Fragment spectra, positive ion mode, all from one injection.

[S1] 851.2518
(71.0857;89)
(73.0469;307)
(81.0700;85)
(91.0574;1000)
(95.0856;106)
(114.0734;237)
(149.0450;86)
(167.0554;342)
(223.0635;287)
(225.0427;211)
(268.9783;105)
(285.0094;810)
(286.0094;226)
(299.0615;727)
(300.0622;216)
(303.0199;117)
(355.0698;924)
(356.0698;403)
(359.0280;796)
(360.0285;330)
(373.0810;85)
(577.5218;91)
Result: No formula scored well. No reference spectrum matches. tR 9.8 min.

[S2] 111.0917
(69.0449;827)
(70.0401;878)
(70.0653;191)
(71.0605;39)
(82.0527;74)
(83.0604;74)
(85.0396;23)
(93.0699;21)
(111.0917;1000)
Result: Ion formula probably C6H11N2+. tR 11.9 min.
Peaks:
69.0449 C3H5N2+ loss of C3H6
70.0653 C4H8N+ loss of C2H3N
71.0605 C3H7N2+ loss of C3H4
83.0604 C4H7N2+ loss of C2H4
111.0917 precursor

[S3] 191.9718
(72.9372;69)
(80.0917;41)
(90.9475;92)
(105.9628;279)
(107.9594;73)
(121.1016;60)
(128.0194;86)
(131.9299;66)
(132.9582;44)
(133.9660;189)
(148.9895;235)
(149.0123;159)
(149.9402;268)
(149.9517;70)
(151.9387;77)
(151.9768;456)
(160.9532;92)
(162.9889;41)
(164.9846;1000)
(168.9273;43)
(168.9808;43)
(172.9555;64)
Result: Likely inorganic or metal-containing ion. tR 2.0 min.

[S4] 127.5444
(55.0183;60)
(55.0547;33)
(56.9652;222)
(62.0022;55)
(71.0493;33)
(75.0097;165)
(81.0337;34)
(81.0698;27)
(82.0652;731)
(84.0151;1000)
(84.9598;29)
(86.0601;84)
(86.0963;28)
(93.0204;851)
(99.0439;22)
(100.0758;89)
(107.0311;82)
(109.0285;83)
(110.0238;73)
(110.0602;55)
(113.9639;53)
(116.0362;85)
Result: No formula scored well. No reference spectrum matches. tR 3.3 min.

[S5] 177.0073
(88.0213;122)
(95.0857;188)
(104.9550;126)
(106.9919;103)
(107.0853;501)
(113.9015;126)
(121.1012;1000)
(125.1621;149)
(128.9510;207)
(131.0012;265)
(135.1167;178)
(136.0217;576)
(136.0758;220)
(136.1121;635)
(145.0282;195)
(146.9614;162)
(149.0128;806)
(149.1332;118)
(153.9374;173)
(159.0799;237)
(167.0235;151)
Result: Likely iron adduct ion: FeC2H9N4O2+. This scan alone may not settle the call. tR 5.4 min.

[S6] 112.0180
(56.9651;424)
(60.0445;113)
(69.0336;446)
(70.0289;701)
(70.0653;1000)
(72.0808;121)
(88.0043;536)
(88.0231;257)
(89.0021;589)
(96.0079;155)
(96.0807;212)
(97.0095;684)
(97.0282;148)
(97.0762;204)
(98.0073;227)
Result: No formula scored well. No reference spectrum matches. tR 5.5 min.

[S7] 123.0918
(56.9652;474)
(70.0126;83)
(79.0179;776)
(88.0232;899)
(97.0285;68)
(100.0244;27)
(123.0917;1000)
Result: Ion formula probably C7H11N2+. This spectrum alone may not be enough to confirm it. Much of the strong signal is not assigned to this ion. tR 4.0 min.

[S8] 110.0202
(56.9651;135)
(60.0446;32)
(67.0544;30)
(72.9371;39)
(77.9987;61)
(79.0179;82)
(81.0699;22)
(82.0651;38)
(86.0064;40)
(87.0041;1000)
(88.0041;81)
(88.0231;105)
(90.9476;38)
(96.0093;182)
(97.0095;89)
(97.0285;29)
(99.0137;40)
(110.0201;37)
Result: Likely magnesium adduct ion: MgC2H4N3O+. This scan alone may not settle the call. tR 2.7 min.

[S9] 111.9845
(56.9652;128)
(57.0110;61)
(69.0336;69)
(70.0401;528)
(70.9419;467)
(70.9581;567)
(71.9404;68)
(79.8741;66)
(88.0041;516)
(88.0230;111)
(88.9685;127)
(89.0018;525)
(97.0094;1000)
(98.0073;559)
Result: No formula scored well. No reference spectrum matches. tR 12.6 min.

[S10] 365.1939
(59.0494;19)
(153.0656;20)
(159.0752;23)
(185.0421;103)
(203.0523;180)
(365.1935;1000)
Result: Ion formula probably C18H30NaO6+. This scan alone may not settle the call. tR 6.7 min.
Peaks:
59.0494 C3H7O+
185.0421 C6H10NaO5+
203.0523 C6H12NaO6+
365.1935 precursor

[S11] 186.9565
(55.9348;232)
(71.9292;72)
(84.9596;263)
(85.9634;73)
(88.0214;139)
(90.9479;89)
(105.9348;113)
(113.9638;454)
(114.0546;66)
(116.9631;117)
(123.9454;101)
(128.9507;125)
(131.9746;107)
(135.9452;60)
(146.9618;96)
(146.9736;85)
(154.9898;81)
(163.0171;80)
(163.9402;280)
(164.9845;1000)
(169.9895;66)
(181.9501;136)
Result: Likely inorganic or metal-containing ion. tR 2.3 min.

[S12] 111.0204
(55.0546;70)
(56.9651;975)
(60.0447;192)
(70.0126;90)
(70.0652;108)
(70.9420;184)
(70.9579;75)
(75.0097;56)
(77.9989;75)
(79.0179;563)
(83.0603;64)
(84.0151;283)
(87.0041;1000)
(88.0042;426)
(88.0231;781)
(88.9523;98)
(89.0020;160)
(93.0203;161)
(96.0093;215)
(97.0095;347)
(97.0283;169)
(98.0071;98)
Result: No formula scored well. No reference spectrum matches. tR 2.6 min.

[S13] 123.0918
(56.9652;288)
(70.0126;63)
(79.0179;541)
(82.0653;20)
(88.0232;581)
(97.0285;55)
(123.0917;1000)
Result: Ion formula probably C7H11N2+. This spectrum alone may not be enough to confirm it. tR 6.1 min.

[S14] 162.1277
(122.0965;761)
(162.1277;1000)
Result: C11H16N+; most likely C11H15N as [M+H]+. No structure assigned. tR 11.8 min.
Peaks:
122.0965 C8H12N+ loss of C3H4
162.1277 precursor

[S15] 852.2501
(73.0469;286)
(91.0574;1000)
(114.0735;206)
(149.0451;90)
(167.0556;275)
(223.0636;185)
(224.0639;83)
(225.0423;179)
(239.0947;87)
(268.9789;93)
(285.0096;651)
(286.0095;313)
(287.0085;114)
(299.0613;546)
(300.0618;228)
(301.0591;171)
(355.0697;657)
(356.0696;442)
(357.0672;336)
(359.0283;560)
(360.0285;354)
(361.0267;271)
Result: Likely siloxane background ion. tR 9.8 min.

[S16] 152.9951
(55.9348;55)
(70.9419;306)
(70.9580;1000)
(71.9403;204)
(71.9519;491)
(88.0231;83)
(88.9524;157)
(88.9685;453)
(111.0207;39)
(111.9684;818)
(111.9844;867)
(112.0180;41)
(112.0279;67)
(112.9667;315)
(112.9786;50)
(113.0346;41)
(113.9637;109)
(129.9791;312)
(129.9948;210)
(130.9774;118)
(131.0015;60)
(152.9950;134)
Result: Likely inorganic or metal-containing ion. tR 3.8 min.

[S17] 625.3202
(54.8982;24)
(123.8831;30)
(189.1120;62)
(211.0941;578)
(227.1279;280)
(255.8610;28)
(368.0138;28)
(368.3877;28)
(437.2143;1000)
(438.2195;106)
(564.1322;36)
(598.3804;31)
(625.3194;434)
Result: Ion formula probably C30H50NaO12+. tR 6.0 min.
Peaks:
189.1120 C9H17O4+
211.0941 C9H16NaO4+
227.1279 C12H19O4+
437.2143 C21H34NaO8+
625.3194 precursor

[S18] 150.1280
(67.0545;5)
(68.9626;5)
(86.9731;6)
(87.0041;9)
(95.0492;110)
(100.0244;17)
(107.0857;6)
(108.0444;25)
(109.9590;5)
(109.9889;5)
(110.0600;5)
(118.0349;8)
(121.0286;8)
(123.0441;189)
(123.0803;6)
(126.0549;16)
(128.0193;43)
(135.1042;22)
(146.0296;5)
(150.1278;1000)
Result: No formula scored well. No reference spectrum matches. tR 5.2 min.

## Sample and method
MS platform: Q Exactive
Study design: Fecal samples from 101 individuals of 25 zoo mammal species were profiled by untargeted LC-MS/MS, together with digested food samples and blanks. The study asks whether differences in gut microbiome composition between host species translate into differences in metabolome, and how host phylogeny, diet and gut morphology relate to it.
Method: LC-MS/MS, Q Exactive, DDA
Run type: blank
Study: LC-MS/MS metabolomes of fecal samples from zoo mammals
